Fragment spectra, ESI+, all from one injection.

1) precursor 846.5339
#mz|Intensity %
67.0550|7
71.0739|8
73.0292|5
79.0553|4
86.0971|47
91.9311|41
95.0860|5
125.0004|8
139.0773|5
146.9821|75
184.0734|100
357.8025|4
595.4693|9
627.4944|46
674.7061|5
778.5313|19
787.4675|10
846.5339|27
Small ions: 86.0971 C5H12N+, 73.0292 C3H5O2+, 67.0550 C5H7+. Formula: undetermined. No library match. RT 11.4 min.

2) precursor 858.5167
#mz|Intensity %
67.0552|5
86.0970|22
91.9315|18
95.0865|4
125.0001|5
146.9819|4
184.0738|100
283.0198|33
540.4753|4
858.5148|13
Small ions: 86.0970 C5H12N+, 67.0552 C5H7+. Formula: undetermined. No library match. RT 10.7 min.

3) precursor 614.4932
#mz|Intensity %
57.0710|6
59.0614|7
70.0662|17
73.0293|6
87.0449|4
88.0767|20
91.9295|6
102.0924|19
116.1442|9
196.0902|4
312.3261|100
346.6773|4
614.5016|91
Candidate ion formulas, none certain: C42H64NO2+ (score 0.53, explains 76%). Assuming C42H64NO2+: main product ions: 312.3261 C20H42NO+, 116.1442 C7H18N+, 102.0924 C5H12NO+, 88.0767 C4H10NO+, 87.0449 C4H7O2+, 73.0293 C3H5O2+, 70.0662 C4H8N+, 57.0710 C4H9+. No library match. RT 10.7 min.

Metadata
Source: Homo sapiens
Acquired on: Q-Exactive
Study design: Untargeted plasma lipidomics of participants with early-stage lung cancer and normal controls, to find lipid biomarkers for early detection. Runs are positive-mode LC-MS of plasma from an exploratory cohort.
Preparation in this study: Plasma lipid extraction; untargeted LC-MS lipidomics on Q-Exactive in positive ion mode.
Method: positive mode LC-MS, Q-Exactive
Clinical group: early-stage lung cancer
Material: plasma
Study: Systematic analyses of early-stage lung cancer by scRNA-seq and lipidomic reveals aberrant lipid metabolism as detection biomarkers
